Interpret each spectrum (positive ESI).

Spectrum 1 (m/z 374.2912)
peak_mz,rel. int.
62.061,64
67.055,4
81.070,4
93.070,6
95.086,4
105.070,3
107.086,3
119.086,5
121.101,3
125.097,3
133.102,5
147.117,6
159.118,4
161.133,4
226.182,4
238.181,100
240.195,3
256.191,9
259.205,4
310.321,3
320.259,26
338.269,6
Ion formula C20H40NO5+; adduct and structure open. Some main peaks are unassigned, so the spectrum may be mixed. Retention 424 s.

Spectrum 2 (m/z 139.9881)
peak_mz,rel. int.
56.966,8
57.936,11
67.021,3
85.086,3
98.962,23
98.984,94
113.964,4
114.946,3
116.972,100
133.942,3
Reads as inorganic or metal-containing ion. (p = 0.80). Retention 425 s.

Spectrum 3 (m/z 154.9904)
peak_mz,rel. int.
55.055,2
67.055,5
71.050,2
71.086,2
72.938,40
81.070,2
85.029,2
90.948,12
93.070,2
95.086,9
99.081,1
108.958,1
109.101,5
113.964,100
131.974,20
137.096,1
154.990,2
Reads as inorganic or metal-containing ion. (p = 0.80). Retention 426 s.

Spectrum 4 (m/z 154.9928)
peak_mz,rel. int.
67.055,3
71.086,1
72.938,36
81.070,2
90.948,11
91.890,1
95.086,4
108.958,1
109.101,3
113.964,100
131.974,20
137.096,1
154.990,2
Reads as inorganic or metal-containing ion. (p = 0.80). Retention 427 s.

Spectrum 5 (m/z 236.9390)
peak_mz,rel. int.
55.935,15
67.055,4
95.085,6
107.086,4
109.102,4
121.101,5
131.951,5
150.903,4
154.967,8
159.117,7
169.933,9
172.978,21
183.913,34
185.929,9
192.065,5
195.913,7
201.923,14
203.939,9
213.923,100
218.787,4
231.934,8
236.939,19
Reads as inorganic or metal-containing ion. (p = 0.80). Retention 433 s.

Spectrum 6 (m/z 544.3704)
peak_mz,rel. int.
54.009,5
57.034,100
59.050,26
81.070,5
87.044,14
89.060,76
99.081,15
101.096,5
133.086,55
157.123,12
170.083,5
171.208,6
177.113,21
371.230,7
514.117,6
Ion formula probably C25H54NO11+. The call may need more than this one scan. (p = 0.61). Retention 435 s.
Assigned peaks: 371.230: C16H35O9+; 177.113: C8H17O4+; 157.123: C9H17O2+; 133.086: C6H13O3+; 101.096: C6H13O+; 99.081: C6H11O+; 89.060: C4H9O2+; 87.044: C4H7O2+; 81.070: C6H9+; 59.050: C3H7O+; 57.034: C3H5O+

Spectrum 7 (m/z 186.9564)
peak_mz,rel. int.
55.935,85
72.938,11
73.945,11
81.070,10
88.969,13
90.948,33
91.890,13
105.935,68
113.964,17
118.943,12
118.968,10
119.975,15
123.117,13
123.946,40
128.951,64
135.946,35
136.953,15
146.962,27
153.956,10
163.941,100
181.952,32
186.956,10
Reads as inorganic or metal-containing ion. (p = 0.80). Retention 436 s.

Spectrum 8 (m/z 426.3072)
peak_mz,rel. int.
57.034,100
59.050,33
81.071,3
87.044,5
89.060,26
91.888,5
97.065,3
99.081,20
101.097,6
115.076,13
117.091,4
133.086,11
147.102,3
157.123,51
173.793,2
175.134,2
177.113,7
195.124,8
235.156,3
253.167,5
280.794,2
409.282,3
Ion C20H44NO8+, likely [M+NH4]+ of C20H40O8; structure open. Class: Organooxygen compounds. (p = 0.89). Retention 446 s.
Candidates for C20H40O8 [M+NH4]+, with the chance of each: 0.18 C=CCOCC(C)OCC(C)OCC(C)OCCOCCOCCOCCO (in silico); 0.82 none of these
Assigned peaks: 195.124: C8H19O5+; 177.113: C8H17O4+; 157.123: C9H17O2+; 133.086: C6H13O3+; 115.076: C6H11O2+; 101.097: C6H13O+; 99.081: C6H11O+; 89.060: C4H9O2+; 87.044: C4H7O2+; 59.050: C3H7O+; 57.034: C3H5O+

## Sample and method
MS platform: Q Exactive
Sample: extract: methanol-water 1:1; material: Burger; method: reverse phase C18, positive ESI, Q Exactive
Study: Burger ingredients common human diet
Repository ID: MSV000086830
